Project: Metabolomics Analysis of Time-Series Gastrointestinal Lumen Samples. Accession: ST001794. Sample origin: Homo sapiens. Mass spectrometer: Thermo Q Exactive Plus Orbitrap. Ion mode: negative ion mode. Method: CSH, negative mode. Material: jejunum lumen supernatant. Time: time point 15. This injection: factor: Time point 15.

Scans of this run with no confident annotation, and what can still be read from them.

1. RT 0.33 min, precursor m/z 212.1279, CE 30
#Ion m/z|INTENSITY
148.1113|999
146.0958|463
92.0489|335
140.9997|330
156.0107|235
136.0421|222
Neutral losses: CH2O2 + H2O to 148.1113. The spectrum may be mixed.

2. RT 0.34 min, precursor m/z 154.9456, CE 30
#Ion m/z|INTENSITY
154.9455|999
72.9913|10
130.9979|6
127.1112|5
Ion formula probably C7HCl2-. Possibly formed in the source.

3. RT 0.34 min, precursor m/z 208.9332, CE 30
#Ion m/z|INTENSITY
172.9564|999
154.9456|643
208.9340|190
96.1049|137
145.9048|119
C7H4Cl3O-; most likely C7H5Cl3O as [M-H]-. No structure assigned. Confidence 0.77.
Assigned peaks: 172.9564 C7H3Cl2O- (loss of HCl); 208.9340 C7H4Cl3O- (precursor)

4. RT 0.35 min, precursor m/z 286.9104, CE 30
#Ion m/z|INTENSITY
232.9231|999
Likely metal adduct ion. Confidence 0.62.

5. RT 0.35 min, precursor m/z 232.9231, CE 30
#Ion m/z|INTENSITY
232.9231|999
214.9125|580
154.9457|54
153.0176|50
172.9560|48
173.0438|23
Likely inorganic or metal-containing ion. Confidence 0.80.

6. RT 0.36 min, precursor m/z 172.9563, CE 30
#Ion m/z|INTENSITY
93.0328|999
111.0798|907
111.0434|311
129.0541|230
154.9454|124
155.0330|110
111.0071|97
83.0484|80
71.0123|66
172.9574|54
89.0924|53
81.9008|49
Ion formula probably C7H3Cl2O-. Possibly formed in the source.

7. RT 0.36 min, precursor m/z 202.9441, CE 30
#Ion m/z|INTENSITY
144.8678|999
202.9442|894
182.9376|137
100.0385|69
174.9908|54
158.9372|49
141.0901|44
Likely inorganic or metal-containing ion. Confidence 0.65.

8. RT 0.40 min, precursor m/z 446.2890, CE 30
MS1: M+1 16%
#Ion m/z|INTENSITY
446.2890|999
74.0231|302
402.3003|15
Ion formula probably C26H40NO5-.
